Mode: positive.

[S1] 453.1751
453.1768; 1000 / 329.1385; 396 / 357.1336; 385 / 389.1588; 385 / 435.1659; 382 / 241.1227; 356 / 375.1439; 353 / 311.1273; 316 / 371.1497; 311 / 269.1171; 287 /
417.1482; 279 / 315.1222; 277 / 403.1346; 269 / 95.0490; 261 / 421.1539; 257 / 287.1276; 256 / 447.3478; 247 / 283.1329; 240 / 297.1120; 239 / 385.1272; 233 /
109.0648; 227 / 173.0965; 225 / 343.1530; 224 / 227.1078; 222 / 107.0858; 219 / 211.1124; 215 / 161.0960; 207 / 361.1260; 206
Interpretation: Reads as calcium adduct ion (CaC16H33N2O10+). Estimated probability 0.54. RT 345 s.

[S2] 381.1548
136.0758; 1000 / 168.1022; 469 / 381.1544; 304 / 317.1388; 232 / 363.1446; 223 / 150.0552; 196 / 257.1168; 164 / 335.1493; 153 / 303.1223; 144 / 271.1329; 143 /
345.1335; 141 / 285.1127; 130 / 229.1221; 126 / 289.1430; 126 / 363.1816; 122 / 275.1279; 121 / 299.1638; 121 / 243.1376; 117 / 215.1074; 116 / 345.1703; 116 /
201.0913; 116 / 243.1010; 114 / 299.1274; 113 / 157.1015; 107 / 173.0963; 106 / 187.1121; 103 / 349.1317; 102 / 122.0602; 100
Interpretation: Likely formula C19H24O8 ([M+H]+, ion C19H25O8+). Estimated probability 0.90. RT 344 s.
Peaks:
381.1544 C19H25O8+ (precursor)
363.1446 C19H23O7+
345.1335 C19H21O6+
335.1493 C18H23O6+
317.1388 C18H21O5+
303.1223 C17H19O5+
299.1274 C18H19O4+
289.1430 C17H21O4+
285.1127 C17H17O4+
275.1279 C16H19O4+
271.1329 C17H19O3+
257.1168 C16H17O3+
243.1376 C16H19O2+
243.1010 C15H15O3+
229.1221 C15H17O2+
215.1074 C14H15O2+
201.0913 C13H13O2+
187.1121 C13H15O+
173.0963 C12H13O+
157.1015 C12H13+

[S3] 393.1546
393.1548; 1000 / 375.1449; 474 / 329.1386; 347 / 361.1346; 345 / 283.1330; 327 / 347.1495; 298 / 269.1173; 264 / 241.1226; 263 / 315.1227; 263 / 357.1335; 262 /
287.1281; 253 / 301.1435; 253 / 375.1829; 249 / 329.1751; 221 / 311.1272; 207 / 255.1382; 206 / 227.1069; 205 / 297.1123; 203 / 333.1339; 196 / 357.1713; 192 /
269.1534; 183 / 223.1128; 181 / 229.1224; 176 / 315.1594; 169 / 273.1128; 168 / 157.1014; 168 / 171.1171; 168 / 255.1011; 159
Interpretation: Likely formula C20H24O8 ([M+H]+, ion C20H25O8+). Estimated probability 0.83. RT 349 s.
Ranked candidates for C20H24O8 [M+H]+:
CC1C(=O)OC2CC34C5CC(C(C)(C)C)C36CC(=O)OC6OC4(C(=O)O5)C21O, p=0.08
CC1C(=O)OC2CC34C5CC(C(C)(C)C)C36C(OC(=O)C6O)OC4(C(=O)O5)C21, p=0.04
CC1=CC(=O)C(O)C2(C)C1CC1OC(=O)C(C)C(CC(=O)O)C13COC(=O)C23, p=0.04
CC1C(=O)OC2C1C13OC4OC(=O)CC45C(C(C)(C)C)CC(OC1=O)C35C2O, p=0.04
none of these, p=0.80
Peaks:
393.1548 C20H25O8+ (precursor)
375.1449 C20H23O7+
357.1335 C20H21O6+
347.1495 C19H23O6+
333.1339 C18H21O6+
329.1386 C19H21O5+
315.1594 C19H23O4+
315.1227 C18H19O5+
311.1272 C19H19O4+
301.1435 C18H21O4+
297.1123 C18H17O4+
287.1281 C17H19O4+
283.1330 C18H19O3+
273.1128 C16H17O4+
269.1534 C18H21O2+
269.1173 C17H17O3+
255.1382 C17H19O2+
255.1011 C16H15O3+
241.1226 C16H17O2+
229.1224 C15H17O2+
227.1069 C15H15O2+
223.1128 C16H15O+
171.1171 C13H15+
157.1014 C12H13+

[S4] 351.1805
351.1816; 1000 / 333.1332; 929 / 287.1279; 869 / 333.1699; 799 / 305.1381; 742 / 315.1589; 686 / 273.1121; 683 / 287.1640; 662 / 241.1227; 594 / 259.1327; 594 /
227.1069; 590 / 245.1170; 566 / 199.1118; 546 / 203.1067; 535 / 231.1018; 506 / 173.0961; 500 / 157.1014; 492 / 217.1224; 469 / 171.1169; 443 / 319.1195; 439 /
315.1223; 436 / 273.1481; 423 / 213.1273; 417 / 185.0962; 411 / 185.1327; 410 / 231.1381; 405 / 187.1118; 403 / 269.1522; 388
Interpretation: Likely formula C19H26O6 ([M+H]+, ion C19H27O6+). Estimated probability 0.89. RT 359 s.
Peaks:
351.1816 C19H27O6+ (precursor)
333.1699 C19H25O5+
315.1589 C19H23O4+
305.1381 C17H21O5+
287.1640 C18H23O3+
287.1279 C17H19O4+
273.1481 C17H21O3+
273.1121 C16H17O4+
259.1327 C16H19O3+
245.1170 C15H17O3+
241.1227 C16H17O2+
231.1381 C15H19O2+
231.1018 C14H15O3+
217.1224 C14H17O2+
213.1273 C15H17O+
203.1067 C13H15O2+
199.1118 C14H15O+
187.1118 C13H15O+
185.1327 C14H17+
185.0962 C13H13O+
173.0961 C12H13O+
171.1169 C13H15+
157.1014 C12H13+

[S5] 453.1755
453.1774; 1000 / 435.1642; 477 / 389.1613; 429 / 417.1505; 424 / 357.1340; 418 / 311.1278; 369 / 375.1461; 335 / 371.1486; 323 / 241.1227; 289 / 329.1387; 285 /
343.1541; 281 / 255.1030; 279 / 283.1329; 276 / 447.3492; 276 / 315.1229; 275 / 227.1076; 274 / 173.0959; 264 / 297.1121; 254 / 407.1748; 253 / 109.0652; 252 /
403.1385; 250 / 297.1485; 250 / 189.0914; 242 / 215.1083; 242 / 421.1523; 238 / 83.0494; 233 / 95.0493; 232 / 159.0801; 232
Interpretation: Best ion formula, uncertain: C22H29O10+. Estimated probability 0.56. RT 338 s.
Peaks:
453.1774 C22H29O10+ (precursor)
435.1642 C22H27O9+
403.1385 C21H23O8+
389.1613 C21H25O7+
371.1486 C21H23O6+
357.1340 C20H21O6+
343.1541 C20H23O5+
329.1387 C19H21O5+
315.1229 C18H19O5+
311.1278 C19H19O4+
297.1485 C19H21O3+
283.1329 C18H19O3+
241.1227 C16H17O2+
227.1076 C15H15O2+
189.0914 C12H13O2+
173.0959 C12H13O+
159.0801 C11H11O+
109.0652 C7H9O+
95.0493 C6H7O+
83.0494 C5H7O+

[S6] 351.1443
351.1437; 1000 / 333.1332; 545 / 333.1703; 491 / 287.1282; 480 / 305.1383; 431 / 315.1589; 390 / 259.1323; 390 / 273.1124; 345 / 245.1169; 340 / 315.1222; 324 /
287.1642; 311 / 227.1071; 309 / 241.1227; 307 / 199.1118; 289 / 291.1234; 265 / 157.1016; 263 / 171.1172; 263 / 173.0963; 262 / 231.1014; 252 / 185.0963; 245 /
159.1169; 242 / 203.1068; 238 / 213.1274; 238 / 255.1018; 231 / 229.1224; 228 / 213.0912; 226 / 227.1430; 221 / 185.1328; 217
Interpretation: Likely formula C18H22O7 ([M+H]+, ion C18H23O7+). Estimated probability 0.87. RT 357 s.
Peaks:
351.1437 C18H23O7+ (precursor)
333.1332 C18H21O6+
315.1222 C18H19O5+
305.1383 C17H21O5+
291.1234 C16H19O5+
287.1282 C17H19O4+
273.1124 C16H17O4+
259.1323 C16H19O3+
255.1018 C16H15O3+
245.1169 C15H17O3+
241.1227 C16H17O2+
231.1014 C14H15O3+
229.1224 C15H17O2+
227.1430 C16H19O+
227.1071 C15H15O2+
213.1274 C15H17O+
213.0912 C14H13O2+
203.1068 C13H15O2+
199.1118 C14H15O+
185.1328 C14H17+
185.0963 C13H13O+
173.0963 C12H13O+
171.1172 C13H15+
159.1169 C12H15+
157.1016 C12H13+

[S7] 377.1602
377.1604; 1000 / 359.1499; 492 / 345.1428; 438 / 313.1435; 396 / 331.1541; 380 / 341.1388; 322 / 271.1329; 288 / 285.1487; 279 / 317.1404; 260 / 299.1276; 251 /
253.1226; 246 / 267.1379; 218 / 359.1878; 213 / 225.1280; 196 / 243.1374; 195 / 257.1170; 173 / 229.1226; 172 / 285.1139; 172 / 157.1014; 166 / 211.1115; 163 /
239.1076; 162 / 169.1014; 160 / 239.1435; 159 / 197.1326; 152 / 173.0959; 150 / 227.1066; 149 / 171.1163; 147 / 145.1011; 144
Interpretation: Likely formula C20H24O7 ([M+H]+, ion C20H25O7+). Estimated probability 0.84. RT 358 s.
Ranked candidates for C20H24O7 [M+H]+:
Ailanthone, C=C1C(O)C2(O)OCC34C(CC5C(C)=CC(=O)C(O)C5(C)C23)OC(=O)CC14, p=0.16
CC1C(=O)OC2CC34C5CC(C(C)(C)C)C36CC(=O)OC6OC4(C(=O)O5)C21, p=0.07
Shinjudilactone, CC1=CC(=O)C(O)C2(C)C1CC1OC(=O)CC3C(C)C4(O)C(=O)OCC13C42, p=0.04
none of these, p=0.73
Peaks:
377.1604 C20H25O7+ (precursor)
359.1499 C20H23O6+
341.1388 C20H21O5+
331.1541 C19H23O5+
313.1435 C19H21O4+
299.1276 C18H19O4+
285.1487 C18H21O3+
271.1329 C17H19O3+
267.1379 C18H19O2+
257.1170 C16H17O3+
253.1226 C17H17O2+
243.1374 C16H19O2+
239.1435 C17H19O+
239.1076 C16H15O2+
229.1226 C15H17O2+
227.1066 C15H15O2+
225.1280 C16H17O+
211.1115 C15H15O+
197.1326 C15H17+
173.0959 C12H13O+
171.1163 C13H15+
169.1014 C13H13+
157.1014 C12H13+
145.1011 C11H13+

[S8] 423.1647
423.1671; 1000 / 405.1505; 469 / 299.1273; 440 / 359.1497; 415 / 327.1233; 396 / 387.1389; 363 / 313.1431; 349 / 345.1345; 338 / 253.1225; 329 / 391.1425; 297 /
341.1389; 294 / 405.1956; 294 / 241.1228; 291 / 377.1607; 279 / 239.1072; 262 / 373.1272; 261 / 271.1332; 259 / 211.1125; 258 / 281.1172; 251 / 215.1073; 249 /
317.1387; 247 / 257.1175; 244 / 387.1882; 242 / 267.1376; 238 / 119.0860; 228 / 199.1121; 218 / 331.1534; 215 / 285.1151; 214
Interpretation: Likely formula C21H26O9 ([M+H]+, ion C21H27O9+). Class: Prenol lipids. Estimated probability 0.86. RT 343 s.
Peaks:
423.1671 C21H27O9+ (precursor)
377.1607 C20H25O7+
359.1497 C20H23O6+
345.1345 C19H21O6+
341.1389 C20H21O5+
331.1534 C19H23O5+
327.1233 C19H19O5+
317.1387 C18H21O5+
313.1431 C19H21O4+
299.1273 C18H19O4+
281.1172 C18H17O3+
271.1332 C17H19O3+
267.1376 C18H19O2+
257.1175 C16H17O3+
253.1225 C17H17O2+
241.1228 C16H17O2+
239.1072 C16H15O2+
215.1073 C14H15O2+
211.1125 C15H15O+
199.1121 C14H15O+
119.0860 C9H11+

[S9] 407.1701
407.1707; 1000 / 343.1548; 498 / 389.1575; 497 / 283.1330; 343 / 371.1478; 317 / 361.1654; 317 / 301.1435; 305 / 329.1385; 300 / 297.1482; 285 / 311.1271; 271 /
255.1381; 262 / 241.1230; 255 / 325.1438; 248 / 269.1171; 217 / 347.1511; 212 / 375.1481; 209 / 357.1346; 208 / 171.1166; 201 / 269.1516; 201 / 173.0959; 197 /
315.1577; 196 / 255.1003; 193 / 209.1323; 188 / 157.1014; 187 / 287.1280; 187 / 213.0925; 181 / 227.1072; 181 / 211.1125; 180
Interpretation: Likely formula C21H26O8 ([M+H]+, ion C21H27O8+). Estimated probability 0.75. RT 358 s.
Peaks:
407.1707 C21H27O8+ (precursor)
361.1654 C20H25O6+
357.1346 C20H21O6+
343.1548 C20H23O5+
329.1385 C19H21O5+
325.1438 C20H21O4+
311.1271 C19H19O4+
301.1435 C18H21O4+
297.1482 C19H21O3+
287.1280 C17H19O4+
283.1330 C18H19O3+
269.1171 C17H17O3+
255.1381 C17H19O2+
241.1230 C16H17O2+
227.1072 C15H15O2+
211.1125 C15H15O+
209.1323 C16H17+
173.0959 C12H13O+
171.1166 C13H15+
157.1014 C12H13+

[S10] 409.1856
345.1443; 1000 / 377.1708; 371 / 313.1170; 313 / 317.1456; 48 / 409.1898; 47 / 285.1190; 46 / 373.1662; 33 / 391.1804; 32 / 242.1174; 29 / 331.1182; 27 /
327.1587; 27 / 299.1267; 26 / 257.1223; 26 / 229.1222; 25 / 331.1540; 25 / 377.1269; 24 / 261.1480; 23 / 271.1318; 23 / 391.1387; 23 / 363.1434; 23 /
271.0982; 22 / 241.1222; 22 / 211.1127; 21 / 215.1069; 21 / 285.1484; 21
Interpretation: Composition C21H29O8+; not identified further. This scan alone may not settle the call. Some main peaks are unassigned, so the spectrum may be mixed. RT 357 s.

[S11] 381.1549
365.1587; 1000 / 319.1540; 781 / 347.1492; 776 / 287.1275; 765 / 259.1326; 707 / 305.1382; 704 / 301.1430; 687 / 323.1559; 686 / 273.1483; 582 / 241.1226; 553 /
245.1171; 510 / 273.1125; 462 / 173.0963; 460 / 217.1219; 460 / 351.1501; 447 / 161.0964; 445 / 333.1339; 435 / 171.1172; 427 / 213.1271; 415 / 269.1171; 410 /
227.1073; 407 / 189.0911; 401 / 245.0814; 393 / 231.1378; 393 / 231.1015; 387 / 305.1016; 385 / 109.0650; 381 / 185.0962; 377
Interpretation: Likely formula C19H24O8 ([M+H]+, ion C19H25O8+). Estimated probability 0.84. RT 350 s.
Peaks:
333.1339 C18H21O6+
319.1540 C18H23O5+
305.1382 C17H21O5+
305.1016 C16H17O6+
301.1430 C18H21O4+
287.1275 C17H19O4+
273.1483 C17H21O3+
273.1125 C16H17O4+
269.1171 C17H17O3+
259.1326 C16H19O3+
245.1171 C15H17O3+
245.0814 C14H13O4+
241.1226 C16H17O2+
231.1378 C15H19O2+
231.1015 C14H15O3+
227.1073 C15H15O2+
217.1219 C14H17O2+
213.1271 C15H17O+
189.0911 C12H13O2+
185.0962 C13H13O+
173.0963 C12H13O+
171.1172 C13H15+
161.0964 C11H13O+
109.0650 C7H9O+

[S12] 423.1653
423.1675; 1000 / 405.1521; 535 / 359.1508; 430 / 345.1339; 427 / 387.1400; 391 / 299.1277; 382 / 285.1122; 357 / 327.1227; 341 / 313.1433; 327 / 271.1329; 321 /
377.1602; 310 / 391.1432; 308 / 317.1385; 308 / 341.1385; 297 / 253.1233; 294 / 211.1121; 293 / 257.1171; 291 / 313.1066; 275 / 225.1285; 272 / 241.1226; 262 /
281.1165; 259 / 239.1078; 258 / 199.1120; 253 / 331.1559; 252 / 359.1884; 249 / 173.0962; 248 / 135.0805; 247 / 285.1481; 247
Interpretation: Likely formula C21H26O9 ([M+H]+, ion C21H27O9+). Estimated probability 0.82. RT 338 s.
Peaks:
423.1675 C21H27O9+ (precursor)
377.1602 C20H25O7+
345.1339 C19H21O6+
341.1385 C20H21O5+
327.1227 C19H19O5+
317.1385 C18H21O5+
313.1433 C19H21O4+
313.1066 C18H17O5+
299.1277 C18H19O4+
285.1481 C18H21O3+
285.1122 C17H17O4+
281.1165 C18H17O3+
271.1329 C17H19O3+
257.1171 C16H17O3+
253.1233 C17H17O2+
241.1226 C16H17O2+
239.1078 C16H15O2+
225.1285 C16H17O+
211.1121 C15H15O+
199.1120 C14H15O+
173.0962 C12H13O+
135.0805 C9H11O+

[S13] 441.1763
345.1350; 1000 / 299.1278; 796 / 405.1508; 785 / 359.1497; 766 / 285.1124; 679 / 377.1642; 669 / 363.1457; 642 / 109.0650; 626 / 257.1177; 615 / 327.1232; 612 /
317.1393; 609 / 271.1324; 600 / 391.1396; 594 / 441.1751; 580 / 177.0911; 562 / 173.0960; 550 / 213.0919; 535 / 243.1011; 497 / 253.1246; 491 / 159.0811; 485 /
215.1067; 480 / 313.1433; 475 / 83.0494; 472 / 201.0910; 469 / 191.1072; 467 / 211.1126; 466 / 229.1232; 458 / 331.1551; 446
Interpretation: Reads as metal adduct ion. Estimated probability 0.58. RT 333 s.

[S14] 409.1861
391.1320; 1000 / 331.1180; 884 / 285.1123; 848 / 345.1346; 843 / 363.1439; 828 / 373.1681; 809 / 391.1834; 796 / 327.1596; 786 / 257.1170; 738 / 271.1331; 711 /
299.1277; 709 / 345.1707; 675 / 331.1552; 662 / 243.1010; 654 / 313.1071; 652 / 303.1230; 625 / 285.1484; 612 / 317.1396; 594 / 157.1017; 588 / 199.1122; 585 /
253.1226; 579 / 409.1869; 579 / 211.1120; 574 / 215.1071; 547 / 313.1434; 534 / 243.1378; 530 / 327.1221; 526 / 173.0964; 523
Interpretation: Likely formula C21H28O8 ([M+H]+, ion C21H29O8+). Estimated probability 0.93. RT 335 s.
Peaks:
409.1869 C21H29O8+ (precursor)
363.1439 C19H23O7+
345.1707 C20H25O5+
345.1346 C19H21O6+
331.1552 C19H23O5+
331.1180 C18H19O6+
327.1596 C20H23O4+
327.1221 C19H19O5+
317.1396 C18H21O5+
313.1434 C19H21O4+
313.1071 C18H17O5+
303.1230 C17H19O5+
299.1277 C18H19O4+
285.1484 C18H21O3+
271.1331 C17H19O3+
257.1170 C16H17O3+
243.1378 C16H19O2+
243.1010 C15H15O3+
215.1071 C14H15O2+
211.1120 C15H15O+
199.1122 C14H15O+
173.0964 C12H13O+
157.1017 C12H13+

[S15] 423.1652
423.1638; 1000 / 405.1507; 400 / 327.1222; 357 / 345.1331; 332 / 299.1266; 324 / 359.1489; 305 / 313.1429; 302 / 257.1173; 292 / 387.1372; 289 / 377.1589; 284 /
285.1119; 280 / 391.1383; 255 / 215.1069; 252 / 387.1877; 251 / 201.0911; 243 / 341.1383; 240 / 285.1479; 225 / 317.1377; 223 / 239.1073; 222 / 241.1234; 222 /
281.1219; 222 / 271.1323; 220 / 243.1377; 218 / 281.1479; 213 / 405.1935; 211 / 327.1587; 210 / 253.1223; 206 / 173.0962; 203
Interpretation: Likely formula C21H26O9 ([M+H]+, ion C21H27O9+). Estimated probability 0.85. RT 356 s.
Peaks:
423.1638 C21H27O9+ (precursor)
391.1383 C20H23O8+
377.1589 C20H25O7+
359.1489 C20H23O6+
345.1331 C19H21O6+
341.1383 C20H21O5+
327.1587 C20H23O4+
327.1222 C19H19O5+
317.1377 C18H21O5+
313.1429 C19H21O4+
285.1479 C18H21O3+
285.1119 C17H17O4+
271.1323 C17H19O3+
257.1173 C16H17O3+
253.1223 C17H17O2+
243.1377 C16H19O2+
241.1234 C16H17O2+
239.1073 C16H15O2+
215.1069 C14H15O2+
201.0911 C13H13O2+
173.0962 C12H13O+

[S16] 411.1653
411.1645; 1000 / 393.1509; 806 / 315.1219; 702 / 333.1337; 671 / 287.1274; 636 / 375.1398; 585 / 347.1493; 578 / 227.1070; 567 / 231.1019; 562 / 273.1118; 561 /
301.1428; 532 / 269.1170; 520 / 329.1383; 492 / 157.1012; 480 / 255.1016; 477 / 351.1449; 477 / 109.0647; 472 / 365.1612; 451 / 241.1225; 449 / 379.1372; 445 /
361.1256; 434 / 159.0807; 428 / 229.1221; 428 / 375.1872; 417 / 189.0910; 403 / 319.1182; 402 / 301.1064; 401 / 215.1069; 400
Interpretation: Likely formula C20H26O9 ([M+H]+, ion C20H27O9+). Estimated probability 0.91. RT 347 s.
Peaks:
411.1645 C20H27O9+ (precursor)
365.1612 C19H25O7+
351.1449 C18H23O7+
347.1493 C19H23O6+
333.1337 C18H21O6+
329.1383 C19H21O5+
319.1182 C17H19O6+
315.1219 C18H19O5+
301.1428 C18H21O4+
301.1064 C17H17O5+
287.1274 C17H19O4+
273.1118 C16H17O4+
269.1170 C17H17O3+
241.1225 C16H17O2+
231.1019 C14H15O3+
229.1221 C15H17O2+
227.1070 C15H15O2+
215.1069 C14H15O2+
189.0910 C12H13O2+
159.0807 C11H11O+
157.1012 C12H13+
109.0647 C7H9O+

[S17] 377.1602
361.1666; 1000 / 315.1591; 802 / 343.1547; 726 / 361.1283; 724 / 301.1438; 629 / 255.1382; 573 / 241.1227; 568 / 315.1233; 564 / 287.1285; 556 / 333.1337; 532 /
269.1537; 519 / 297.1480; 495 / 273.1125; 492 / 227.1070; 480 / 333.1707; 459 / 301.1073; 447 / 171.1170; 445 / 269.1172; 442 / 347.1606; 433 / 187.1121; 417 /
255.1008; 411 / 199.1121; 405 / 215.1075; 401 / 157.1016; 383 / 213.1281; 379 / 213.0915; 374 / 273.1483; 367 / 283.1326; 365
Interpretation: Composition C20H25O7+; not identified further. Estimated probability 0.96. RT 335 s.
Peaks:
361.1283 C19H21O7+
333.1707 C19H25O5+
333.1337 C18H21O6+
315.1591 C19H23O4+
315.1233 C18H19O5+
301.1438 C18H21O4+
301.1073 C17H17O5+
297.1480 C19H21O3+
287.1285 C17H19O4+
283.1326 C18H19O3+
273.1483 C17H21O3+
273.1125 C16H17O4+
269.1537 C18H21O2+
269.1172 C17H17O3+
255.1382 C17H19O2+
241.1227 C16H17O2+
227.1070 C15H15O2+
215.1075 C14H15O2+
213.1281 C15H17O+
213.0915 C14H13O2+
199.1121 C14H15O+
187.1121 C13H15O+
171.1170 C13H15+
157.1016 C12H13+

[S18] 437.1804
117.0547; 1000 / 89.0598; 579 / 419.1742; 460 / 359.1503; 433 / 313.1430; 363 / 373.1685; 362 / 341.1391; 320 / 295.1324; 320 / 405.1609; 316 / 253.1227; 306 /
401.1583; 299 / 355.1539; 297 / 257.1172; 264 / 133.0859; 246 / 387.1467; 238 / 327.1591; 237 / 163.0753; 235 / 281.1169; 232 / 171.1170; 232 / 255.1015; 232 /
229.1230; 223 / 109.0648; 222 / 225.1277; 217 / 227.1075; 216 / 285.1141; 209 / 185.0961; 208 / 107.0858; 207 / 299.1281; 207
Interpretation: Mass differences fit C6H12O6 to 257.1172. By mass alone: 171.1170 C13H15+, 133.0859 C6H13O3+, 117.0547 C5H9O3+, 109.0648 C7H9O+, 107.0858 C8H11+, 89.0598 C4H9O2+. RT 348 s.

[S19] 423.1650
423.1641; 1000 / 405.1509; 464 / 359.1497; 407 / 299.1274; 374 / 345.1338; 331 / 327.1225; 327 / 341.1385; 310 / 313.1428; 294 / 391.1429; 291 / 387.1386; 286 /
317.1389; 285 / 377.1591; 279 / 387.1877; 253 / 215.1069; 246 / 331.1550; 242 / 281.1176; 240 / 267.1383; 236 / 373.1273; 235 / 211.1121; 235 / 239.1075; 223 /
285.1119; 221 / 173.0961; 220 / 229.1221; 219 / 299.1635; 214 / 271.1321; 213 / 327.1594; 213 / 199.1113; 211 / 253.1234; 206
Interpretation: Likely formula C21H26O9 ([M+H]+, ion C21H27O9+). Estimated probability 0.86. RT 350 s.
Peaks:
423.1641 C21H27O9+ (precursor)
377.1591 C20H25O7+
373.1273 C20H21O7+
359.1497 C20H23O6+
345.1338 C19H21O6+
341.1385 C20H21O5+
331.1550 C19H23O5+
327.1594 C20H23O4+
327.1225 C19H19O5+
317.1389 C18H21O5+
313.1428 C19H21O4+
299.1635 C19H23O3+
299.1274 C18H19O4+
285.1119 C17H17O4+
281.1176 C18H17O3+
267.1383 C18H19O2+
253.1234 C17H17O2+
239.1075 C16H15O2+
229.1221 C15H17O2+
215.1069 C14H15O2+
211.1121 C15H15O+
199.1113 C14H15O+
173.0961 C12H13O+

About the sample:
Source given for the study: environmental samples
MS platform: Q-Exactive
Study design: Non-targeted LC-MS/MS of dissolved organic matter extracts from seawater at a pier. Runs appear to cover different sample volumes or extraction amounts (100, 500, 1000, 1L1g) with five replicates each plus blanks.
Preparation in this study: Dissolved organic matter extracts analysed by untargeted LC-MS/MS on a Q-Exactive instrument.
Run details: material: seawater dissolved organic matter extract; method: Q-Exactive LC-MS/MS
Data set: DOM Scripps Pier - 02162016
